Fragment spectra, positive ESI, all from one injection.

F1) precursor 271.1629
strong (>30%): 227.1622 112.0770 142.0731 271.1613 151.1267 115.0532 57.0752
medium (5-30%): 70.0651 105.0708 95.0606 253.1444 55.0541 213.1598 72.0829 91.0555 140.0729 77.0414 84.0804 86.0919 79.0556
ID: Small ions: 84.0804 C5H10N+, 70.0651 C4H8N+, 55.0541 C4H7+. Possible markers: 70.0651 (proline immonium). No confident formula. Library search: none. Elutes at 727 s.

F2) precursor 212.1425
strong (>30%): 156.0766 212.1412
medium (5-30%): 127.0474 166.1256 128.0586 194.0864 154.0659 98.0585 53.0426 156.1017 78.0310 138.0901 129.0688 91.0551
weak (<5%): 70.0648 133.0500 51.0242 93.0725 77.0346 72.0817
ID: Small ions: 91.0551 C7H7+. No confident formula. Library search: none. Elutes at 727 s.

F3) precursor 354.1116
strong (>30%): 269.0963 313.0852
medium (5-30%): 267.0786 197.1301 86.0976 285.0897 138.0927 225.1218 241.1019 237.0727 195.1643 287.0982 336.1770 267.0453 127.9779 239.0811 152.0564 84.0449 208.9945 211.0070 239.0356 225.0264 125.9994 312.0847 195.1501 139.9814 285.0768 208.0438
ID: Small ions: 138.0927 C8H12NO+, 86.0976 C5H12N+, 84.0449 C4H6NO+. Ranked ion formulas (unconfirmed): C15H20N3O5S+ (score 0.41, explains 80%). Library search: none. Elutes at 729 s.

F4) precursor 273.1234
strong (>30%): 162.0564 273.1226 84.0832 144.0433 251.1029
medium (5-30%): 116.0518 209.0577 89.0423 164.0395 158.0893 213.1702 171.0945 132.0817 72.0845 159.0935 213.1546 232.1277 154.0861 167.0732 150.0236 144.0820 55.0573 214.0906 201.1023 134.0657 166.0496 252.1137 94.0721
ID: Likely formula C15H16N2O3 ([M+H]+, ion C15H17N2O3+). Elutes at 729 s.

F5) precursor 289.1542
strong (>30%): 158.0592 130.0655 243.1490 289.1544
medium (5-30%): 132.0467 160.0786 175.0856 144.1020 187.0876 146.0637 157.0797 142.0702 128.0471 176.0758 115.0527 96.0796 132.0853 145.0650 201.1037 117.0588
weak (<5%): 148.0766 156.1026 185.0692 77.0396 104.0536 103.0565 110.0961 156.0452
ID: Likely formula C16H20N2O3 ([M+H]+, ion C16H21N2O3+). Class: Carboxylic acids and derivatives. Confidence 0.78. Elutes at 726 s.
Peak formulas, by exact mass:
  77.0396 C6H5+
  110.0961 C7H12N+ (loss of C9H9NO3)
  130.0655 C9H8N+ (loss of C7H13NO3)
  144.1020 C7H14NO2+ (loss of C9H7NO)
  145.0650 C10H9O+ (loss of C6H12N2O2)
  148.0766 C9H10NO+ (loss of C7H11NO2)
  156.0452 C10H6NO+ (loss of C6H15NO2)
  156.1026 C8H14NO2+ (loss of C8H7NO)
  187.0876 C11H11N2O+ (loss of C5H10O2)
  201.1037 C12H13N2O+ (loss of C4H8O2)
  243.1490 C15H19N2O+ (loss of CH2O2)
  289.1544 precursor

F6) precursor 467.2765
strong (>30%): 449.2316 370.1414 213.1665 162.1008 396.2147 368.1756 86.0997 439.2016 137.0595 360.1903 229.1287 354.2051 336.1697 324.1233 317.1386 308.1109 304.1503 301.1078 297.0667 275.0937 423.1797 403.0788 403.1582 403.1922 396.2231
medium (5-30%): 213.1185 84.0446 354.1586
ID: Small ions: 84.0446 C4H6NO+. Possible markers: 84.0446 (glutamate or glutamine fragment). No confident formula. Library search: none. Elutes at 731 s.

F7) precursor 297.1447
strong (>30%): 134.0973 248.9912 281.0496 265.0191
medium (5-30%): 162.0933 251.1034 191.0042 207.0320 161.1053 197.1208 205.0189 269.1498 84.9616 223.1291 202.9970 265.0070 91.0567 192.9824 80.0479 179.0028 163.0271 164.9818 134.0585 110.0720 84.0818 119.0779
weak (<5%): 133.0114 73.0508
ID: Losses from the precursor: CO to 269.1498, C2H6O to 251.1034. Small ions: 134.0973 C9H12N+, 84.0818 C5H10N+. No confident formula. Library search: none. Elutes at 728 s.

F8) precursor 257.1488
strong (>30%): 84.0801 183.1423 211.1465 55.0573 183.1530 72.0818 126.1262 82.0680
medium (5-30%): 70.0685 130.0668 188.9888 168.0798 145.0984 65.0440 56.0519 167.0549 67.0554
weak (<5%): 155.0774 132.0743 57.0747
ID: Small ions: 84.0801 C5H10N+, 72.0818 C4H10N+, 67.0554 C5H7+. Possible markers: 84.0801 (lysine or pipecolate immonium). No confident formula. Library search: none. Elutes at 726 s.

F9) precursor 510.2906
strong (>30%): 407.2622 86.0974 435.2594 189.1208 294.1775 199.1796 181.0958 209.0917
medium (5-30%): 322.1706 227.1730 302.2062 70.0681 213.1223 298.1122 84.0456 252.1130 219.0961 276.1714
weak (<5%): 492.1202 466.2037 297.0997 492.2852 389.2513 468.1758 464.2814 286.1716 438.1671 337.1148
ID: Likely formula C24H39N5O7 ([M+H]+, ion C24H40N5O7+). Class: Polypeptides. Confidence 0.84. Elutes at 731 s.
Peak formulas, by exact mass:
  84.0456 C4H6NO+
  86.0974 C5H12N+
  209.0917 C10H13N2O3+
  213.1223 C8H15N5O2+•
  252.1130 C15H14N3O+
  276.1714 C15H22N3O2+
  294.1775 C10H24N5O5+
  297.0997 C14H17O7+
  302.2062 C14H28N3O4+
  322.1706 C11H24N5O6+ (loss of C13H16O)
  435.2594 C22H35N4O5+ (loss of C2H5NO2)
  492.2852 C24H38N5O6+ (loss of H2O)

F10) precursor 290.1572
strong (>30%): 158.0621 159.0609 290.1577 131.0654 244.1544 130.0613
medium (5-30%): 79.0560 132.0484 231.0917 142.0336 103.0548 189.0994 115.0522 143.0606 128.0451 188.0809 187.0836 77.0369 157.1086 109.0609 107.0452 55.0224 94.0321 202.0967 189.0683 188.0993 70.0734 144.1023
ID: The ion is C16H21N2O3+. What was isolated is the M+1 isotope of that ion. Elutes at 727 s.

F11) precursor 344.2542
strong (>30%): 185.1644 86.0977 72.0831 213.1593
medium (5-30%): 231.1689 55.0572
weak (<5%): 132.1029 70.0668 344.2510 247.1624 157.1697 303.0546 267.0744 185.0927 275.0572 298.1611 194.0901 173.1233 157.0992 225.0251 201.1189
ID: Tentatively Val-Leu-Ile, CCC(C)C(NC(=O)C(CC(C)C)NC(=O)C(N)C(C)C)C(=O)O or a related isomer (C17H33N3O4, [M+H]+). Class: Polypeptides. Confidence 0.52. Elutes at 730 s.
Ranked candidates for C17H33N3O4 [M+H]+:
  Val-Ile-Ile, CCC(C)C(NC(=O)C(NC(=O)C(N)C(C)C)C(C)CC)C(=O)O 0.06
  Val-Ile-Leu, CCC(C)C(NC(=O)C(N)C(C)C)C(=O)NC(CC(C)C)C(=O)O 0.04
  Val-Leu-Ile, CCC(C)C(NC(=O)C(CC(C)C)NC(=O)C(N)C(C)C)C(=O)O 0.03
  other 0.87
Peak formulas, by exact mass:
  86.0977 C5H12N+
  132.1029 C6H14NO2+
  185.1644 C10H21N2O+ (loss of C7H13NO3)
  213.1593 C11H21N2O2+ (loss of C6H13NO2)

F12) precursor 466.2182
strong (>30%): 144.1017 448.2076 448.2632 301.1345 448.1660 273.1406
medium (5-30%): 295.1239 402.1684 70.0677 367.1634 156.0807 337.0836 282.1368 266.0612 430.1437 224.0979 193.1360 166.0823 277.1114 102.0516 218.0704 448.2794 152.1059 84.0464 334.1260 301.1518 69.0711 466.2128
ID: Losses from the precursor: H2O to 448.2076. Small ions: 156.0807 C11H10N+, 69.0711 C5H9+. No confident formula. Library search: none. Elutes at 726 s.

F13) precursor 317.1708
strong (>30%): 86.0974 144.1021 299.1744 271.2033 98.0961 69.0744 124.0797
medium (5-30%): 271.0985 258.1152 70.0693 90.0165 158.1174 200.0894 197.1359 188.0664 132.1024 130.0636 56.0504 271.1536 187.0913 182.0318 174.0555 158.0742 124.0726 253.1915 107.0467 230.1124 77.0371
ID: Small ions: 98.0961 C6H12N+, 86.0974 C5H12N+, 56.0504 C3H6N+. Possible markers: 86.0974 (leucine or isoleucine immonium). No confident formula. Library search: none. Elutes at 727 s.

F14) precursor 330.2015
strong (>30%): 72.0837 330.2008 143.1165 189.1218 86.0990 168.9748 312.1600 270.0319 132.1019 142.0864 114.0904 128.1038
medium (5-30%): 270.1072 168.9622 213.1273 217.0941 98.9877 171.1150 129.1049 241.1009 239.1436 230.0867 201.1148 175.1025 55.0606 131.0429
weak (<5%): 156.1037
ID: Ion formula probably C15H28N3O5+. Elutes at 727 s.

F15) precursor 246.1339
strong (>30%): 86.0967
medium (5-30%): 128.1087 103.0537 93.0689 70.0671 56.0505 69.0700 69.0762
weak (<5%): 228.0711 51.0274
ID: Ion formula probably C11H20NO5+. Confidence 0.77. Elutes at 728 s.
Peak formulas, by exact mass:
  56.0505 C3H6N+ (loss of C8H14O5)
  69.0700 C5H9+ (loss of C6H11NO5)
  86.0967 C5H12N+ (loss of C6H8O5)
  103.0537 C8H7+ (loss of C3H13NO5)

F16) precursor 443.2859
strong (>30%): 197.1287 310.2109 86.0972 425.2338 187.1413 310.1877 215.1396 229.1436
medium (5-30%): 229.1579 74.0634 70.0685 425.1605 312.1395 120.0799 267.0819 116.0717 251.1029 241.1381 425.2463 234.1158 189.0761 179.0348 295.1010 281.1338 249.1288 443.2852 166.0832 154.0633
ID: Ion formula probably C21H39N4O6+. Confidence 0.59. Elutes at 726 s.
Peak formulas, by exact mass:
  86.0972 C5H12N+
  116.0717 C5H10NO2+
  120.0799 C8H10N+
  166.0832 C4H12N3O4+
  189.0761 C8H13O5+
  197.1287 C10H17N2O2+
  215.1396 C10H19N2O3+
  229.1436 C12H21O4+
  234.1158 C16H14N2+•
  310.1877 C16H26N2O4+•
  443.2852 precursor

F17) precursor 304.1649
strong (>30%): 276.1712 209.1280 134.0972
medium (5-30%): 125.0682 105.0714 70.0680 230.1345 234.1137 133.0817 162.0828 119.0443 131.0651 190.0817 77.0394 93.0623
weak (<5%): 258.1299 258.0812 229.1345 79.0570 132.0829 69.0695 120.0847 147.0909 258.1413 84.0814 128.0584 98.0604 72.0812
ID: Losses from the precursor: CO to 276.1712. Small ions: 134.0972 C9H12N+, 77.0394 C6H5+. Ranked ion formulas (unconfirmed): C16H22N3O3+ (score 0.19, explains 45%). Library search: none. Elutes at 729 s.

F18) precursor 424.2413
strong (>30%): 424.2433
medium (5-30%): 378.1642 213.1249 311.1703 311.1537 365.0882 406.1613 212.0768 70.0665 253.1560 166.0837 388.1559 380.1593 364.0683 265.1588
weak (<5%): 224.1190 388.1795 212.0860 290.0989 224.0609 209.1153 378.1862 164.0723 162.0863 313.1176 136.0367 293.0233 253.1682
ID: The ion is C19H35N3NaO6+. This ion alone may not settle the call. Elutes at 726 s.

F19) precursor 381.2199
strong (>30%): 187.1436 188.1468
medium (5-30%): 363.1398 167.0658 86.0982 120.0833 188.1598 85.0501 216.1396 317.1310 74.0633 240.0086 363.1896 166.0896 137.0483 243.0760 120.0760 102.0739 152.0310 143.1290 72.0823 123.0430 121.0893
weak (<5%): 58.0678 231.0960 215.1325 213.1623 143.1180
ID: Ion formula probably C20H33N2O3S+. Confidence 0.57. Elutes at 726 s.
Peak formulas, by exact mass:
  120.0833 C5H14NS+
  166.0896 C6H16NO2S+
  187.1436 C9H19N2O2+ (loss of C11H14OS)
  188.1468 C10H22NS+ (loss of C10H11NO3)
  216.1396 C14H18NO+ (loss of C6H15NO2S)

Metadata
Source given for the study: vinegar
Acquired on: Agilent 5977B,  TripleTOF5600
Material: commercial vinegar
Dataset: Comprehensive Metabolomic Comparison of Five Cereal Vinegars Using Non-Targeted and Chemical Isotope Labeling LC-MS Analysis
Keywords: GC-MS, LC-MS
Accession: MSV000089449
